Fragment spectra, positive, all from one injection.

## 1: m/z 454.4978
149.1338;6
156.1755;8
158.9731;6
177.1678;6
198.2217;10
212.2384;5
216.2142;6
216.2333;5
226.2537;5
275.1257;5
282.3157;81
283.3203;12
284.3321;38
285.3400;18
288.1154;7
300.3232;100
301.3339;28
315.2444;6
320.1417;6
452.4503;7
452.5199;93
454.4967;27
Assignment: Tentative composition C30H64NO+. A better scan would help confirm this. Observed at 10.6 min.

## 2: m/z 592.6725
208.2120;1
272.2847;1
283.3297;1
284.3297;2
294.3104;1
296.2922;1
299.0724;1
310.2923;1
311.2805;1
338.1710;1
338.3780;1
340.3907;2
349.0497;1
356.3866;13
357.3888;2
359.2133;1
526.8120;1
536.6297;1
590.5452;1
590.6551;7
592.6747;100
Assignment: The ion is C41H86N+. A better scan would help confirm this. Observed at 10.7 min.

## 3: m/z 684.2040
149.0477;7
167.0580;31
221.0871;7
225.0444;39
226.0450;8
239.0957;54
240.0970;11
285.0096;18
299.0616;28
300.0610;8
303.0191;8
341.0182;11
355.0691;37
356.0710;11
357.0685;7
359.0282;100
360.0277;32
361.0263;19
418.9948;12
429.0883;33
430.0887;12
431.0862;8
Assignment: Likely siloxane background ion. Observed at 10.7 min.

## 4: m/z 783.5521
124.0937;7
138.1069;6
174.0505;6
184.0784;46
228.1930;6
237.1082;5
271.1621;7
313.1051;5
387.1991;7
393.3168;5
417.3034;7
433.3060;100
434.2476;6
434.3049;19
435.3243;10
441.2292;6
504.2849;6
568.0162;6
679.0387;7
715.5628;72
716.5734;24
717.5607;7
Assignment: Tentative composition C44H80O9P+. Observed at 10.8 min.

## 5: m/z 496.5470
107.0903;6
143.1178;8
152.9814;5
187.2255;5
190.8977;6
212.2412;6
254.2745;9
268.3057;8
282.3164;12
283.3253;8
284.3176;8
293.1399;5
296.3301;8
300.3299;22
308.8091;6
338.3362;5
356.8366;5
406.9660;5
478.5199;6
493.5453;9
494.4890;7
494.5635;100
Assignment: Tentative composition C33H70NO+. A better scan would help confirm this. Observed at 10.8 min.

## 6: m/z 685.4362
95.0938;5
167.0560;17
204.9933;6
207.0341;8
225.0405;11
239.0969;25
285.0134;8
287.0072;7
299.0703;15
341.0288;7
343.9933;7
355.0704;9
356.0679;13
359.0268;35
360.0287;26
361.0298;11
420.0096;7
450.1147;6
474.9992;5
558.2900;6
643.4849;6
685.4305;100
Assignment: Likely siloxane background ion. A better scan would help confirm this. Observed at 10.8 min.

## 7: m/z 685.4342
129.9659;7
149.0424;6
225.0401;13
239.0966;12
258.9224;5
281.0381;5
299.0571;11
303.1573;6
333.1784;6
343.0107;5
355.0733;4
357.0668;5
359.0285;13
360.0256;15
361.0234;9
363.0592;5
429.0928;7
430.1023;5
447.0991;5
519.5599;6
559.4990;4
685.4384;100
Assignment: Likely siloxane background ion. A better scan would help confirm this. Observed at 10.9 min.

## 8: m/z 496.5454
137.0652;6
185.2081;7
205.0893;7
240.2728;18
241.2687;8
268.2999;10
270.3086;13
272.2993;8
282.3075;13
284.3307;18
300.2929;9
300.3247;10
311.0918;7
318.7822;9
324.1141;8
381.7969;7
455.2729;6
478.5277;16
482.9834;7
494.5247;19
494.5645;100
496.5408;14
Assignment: The ion is C33H70NO+. A better scan would help confirm this. Much of the strong signal is not assigned to this ion. Observed at 10.9 min.

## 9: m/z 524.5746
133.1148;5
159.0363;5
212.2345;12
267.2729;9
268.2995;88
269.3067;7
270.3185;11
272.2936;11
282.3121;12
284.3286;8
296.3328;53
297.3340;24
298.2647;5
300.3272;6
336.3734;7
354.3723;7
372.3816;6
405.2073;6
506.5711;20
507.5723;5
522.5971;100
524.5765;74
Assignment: Likely formula C35H73NO ([M+H]+, ion C35H74NO+). Class: Organonitrogen compounds. Observed at 11.0 min.
Assigned peaks: 268.2995 C18H38N+; 270.3185 C18H40N+; 296.3328 C20H42N+; 300.3272 C19H42NO+; 354.3723 C23H48NO+ (loss of C12H26); 506.5711 C35H72N+ (loss of H2O); 524.5765 C35H74NO+ precursor

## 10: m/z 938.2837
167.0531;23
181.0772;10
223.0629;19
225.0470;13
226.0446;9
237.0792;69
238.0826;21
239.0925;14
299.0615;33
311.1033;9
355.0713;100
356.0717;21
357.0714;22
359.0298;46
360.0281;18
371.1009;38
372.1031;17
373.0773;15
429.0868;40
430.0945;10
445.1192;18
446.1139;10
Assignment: Likely siloxane background ion. Observed at 11.0 min.

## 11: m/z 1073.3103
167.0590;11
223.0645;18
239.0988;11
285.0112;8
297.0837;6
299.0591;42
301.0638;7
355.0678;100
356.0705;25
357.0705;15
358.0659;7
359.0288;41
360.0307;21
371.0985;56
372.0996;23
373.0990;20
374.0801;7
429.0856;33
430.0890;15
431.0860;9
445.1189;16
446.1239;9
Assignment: Likely siloxane background ion. Observed at 11.1 min.

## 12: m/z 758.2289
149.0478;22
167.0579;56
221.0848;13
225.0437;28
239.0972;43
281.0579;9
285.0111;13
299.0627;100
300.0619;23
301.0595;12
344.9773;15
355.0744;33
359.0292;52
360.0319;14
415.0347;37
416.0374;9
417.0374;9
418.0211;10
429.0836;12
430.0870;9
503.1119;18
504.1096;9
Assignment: Likely siloxane background ion. Observed at 11.6 min.

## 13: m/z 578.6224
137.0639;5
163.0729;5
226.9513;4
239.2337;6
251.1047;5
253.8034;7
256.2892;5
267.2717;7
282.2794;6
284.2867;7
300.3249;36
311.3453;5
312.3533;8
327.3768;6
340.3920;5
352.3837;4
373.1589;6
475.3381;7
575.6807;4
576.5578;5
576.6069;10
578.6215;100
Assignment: Tentative composition C39H80NO+. Observed at 11.6 min.

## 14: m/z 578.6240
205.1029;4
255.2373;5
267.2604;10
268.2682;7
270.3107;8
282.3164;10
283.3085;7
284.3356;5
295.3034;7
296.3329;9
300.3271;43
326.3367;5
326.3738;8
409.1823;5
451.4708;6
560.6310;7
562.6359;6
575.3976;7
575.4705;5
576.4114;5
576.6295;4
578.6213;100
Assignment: Tentative formulas, best first: C39H80NO+ 0.26. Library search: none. Observed at 11.7 min.

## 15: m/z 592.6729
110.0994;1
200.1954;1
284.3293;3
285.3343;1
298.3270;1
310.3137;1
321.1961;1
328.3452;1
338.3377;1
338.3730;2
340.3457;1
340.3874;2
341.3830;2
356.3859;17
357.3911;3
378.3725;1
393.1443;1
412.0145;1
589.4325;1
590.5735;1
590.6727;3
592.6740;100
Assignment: Tentative composition C41H86N+. A better scan would help confirm this. Observed at 11.7 min.

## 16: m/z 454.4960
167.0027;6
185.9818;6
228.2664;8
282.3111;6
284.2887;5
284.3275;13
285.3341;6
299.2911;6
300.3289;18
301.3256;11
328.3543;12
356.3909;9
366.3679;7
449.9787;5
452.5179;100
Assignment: Tentative composition C30H64NO+. A better scan would help confirm this. Much of the strong signal is not assigned to this ion. Observed at 11.8 min.

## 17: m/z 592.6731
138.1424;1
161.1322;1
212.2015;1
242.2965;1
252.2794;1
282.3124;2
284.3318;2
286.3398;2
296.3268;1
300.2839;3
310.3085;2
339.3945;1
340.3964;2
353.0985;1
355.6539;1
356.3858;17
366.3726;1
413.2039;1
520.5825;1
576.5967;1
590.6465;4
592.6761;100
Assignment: Tentative composition C41H86N+. A better scan would help confirm this. Observed at 11.8 min.

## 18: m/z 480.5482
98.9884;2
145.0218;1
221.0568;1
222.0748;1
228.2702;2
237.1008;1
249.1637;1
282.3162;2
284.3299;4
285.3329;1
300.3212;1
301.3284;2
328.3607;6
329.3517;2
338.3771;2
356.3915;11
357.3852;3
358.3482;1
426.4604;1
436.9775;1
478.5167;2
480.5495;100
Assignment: Tentative composition C33H70N+. Observed at 11.9 min.

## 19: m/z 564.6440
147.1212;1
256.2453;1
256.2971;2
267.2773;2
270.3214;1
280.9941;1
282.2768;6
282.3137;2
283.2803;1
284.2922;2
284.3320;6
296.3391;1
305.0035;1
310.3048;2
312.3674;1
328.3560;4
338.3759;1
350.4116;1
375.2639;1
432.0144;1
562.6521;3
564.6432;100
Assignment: Tentative composition C39H82N+. Observed at 11.9 min.

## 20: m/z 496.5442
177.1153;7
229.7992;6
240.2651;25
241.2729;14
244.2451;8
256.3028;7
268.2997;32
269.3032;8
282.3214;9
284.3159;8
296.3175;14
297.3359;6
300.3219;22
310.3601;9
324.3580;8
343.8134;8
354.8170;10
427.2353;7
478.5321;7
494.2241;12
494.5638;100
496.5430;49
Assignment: Tentative composition C33H70NO+. Much of the strong signal is not assigned to this ion. Observed at 12.0 min.

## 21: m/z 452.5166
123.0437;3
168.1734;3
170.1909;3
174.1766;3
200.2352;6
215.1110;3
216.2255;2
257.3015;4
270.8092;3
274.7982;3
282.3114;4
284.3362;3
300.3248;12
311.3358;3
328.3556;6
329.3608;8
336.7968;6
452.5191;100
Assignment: Tentative composition C31H66N+. A better scan would help confirm this. Observed at 12.1 min.

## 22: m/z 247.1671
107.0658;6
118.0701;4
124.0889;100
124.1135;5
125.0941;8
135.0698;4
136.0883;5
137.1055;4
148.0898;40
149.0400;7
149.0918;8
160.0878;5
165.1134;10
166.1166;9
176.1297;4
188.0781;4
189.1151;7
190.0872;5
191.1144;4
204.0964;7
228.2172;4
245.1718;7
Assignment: Tentative composition C12H19N6+. This ion alone may not settle the call. Observed at 12.2 min.
Assigned peaks: 124.0889 C6H10N3+ (loss of C6H9N3); 124.1135 C8H14N+ (loss of C4H5N5); 136.0883 C7H10N3+ (loss of C5H9N3); 160.0878 C9H10N3+ (loss of C3H9N3); 165.1134 C8H13N4+ (loss of C4H6N2); 189.1151 C10H13N4+ (loss of C2H6N2)

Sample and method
Instrument: impact
Run type: blank
Data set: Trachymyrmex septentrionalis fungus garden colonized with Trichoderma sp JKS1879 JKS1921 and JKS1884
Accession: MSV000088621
